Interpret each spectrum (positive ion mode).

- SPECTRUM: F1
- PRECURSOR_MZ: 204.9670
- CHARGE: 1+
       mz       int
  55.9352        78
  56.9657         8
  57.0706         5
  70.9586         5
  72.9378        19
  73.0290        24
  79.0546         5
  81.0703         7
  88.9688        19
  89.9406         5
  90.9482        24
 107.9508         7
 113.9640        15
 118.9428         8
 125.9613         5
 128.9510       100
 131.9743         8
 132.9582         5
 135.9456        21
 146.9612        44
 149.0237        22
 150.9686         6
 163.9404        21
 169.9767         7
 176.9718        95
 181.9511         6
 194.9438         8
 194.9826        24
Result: Likely inorganic or metal-containing ion. (p = 0.80). It comes off at 225 s.

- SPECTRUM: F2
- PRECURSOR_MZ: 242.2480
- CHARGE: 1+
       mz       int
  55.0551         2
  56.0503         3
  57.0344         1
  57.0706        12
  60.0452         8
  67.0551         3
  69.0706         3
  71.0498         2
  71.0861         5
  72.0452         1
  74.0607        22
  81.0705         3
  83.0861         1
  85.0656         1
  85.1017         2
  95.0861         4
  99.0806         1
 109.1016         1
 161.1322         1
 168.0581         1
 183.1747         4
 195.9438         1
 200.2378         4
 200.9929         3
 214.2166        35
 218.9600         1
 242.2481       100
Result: Likely formula C15H31NO ([M+H]+, ion C15H32NO+). (p = 0.89). It comes off at 226 s.
Peaks:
242.2481 precursor
214.2166 C13H28NO+
200.2378 C13H30N+
183.1747 C12H23O+
95.0861 C7H11+
85.1017 C6H13+
81.0705 C6H9+
74.0607 C3H8NO+
71.0861 C5H11+
71.0498 C4H7O+
69.0706 C5H9+
67.0551 C5H7+
60.0452 C2H6NO+
57.0706 C4H9+
56.0503 C3H6N+
55.0551 C4H7+

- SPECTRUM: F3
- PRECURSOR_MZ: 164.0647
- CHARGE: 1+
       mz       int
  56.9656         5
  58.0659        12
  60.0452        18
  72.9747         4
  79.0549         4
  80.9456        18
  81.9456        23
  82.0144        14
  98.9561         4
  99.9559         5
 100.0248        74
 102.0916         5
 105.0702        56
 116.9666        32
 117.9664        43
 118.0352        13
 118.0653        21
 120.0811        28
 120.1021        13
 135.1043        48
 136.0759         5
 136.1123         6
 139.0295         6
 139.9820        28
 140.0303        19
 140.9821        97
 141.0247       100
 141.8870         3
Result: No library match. Formula: undetermined. Low-mass fragments fit 105.0702 C8H9+. It comes off at 228 s.

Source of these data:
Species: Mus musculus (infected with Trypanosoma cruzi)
Mass spectrometer: Q Exactive
Preparation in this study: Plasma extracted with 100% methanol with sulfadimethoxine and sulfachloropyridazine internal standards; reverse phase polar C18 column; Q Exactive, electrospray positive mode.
Material: blood plasma
Extract: methanol (100%)
Method: polar C18, positive mode, Q Exactive
Health: chronic Chagas disease
Latitude and longitude as deposited: 35.19 N, 97.44 W
Treatment: carnitine
Study: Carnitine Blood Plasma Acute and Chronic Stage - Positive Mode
